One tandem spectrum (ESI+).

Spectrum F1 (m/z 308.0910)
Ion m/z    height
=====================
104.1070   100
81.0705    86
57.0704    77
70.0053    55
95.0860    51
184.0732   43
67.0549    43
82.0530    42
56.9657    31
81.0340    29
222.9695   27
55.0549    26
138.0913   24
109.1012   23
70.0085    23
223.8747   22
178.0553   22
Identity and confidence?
By mass alone: 109.1012 C8H13+, 104.1070 C5H14NO+, 95.0860 C7H11+, 81.0705 C6H9+, 67.0549 C5H7+, 57.0704 C4H9+, 55.0549 C4H7+. Possible markers: 104.1070 (choline). Ranked ion formulas (unconfirmed): C10H18N3O6S+ (81% of fragment height). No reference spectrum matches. RT 413 s.

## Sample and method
Source: Papio
Mass spectrometer: Q Exactive
Preparation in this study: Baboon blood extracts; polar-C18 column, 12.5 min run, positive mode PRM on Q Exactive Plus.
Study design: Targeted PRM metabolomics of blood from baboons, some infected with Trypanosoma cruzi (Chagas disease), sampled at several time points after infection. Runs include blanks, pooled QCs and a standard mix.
Material: blood
Method: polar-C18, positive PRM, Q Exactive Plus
Title: Massive UTEP BB Pos PRM 04192019
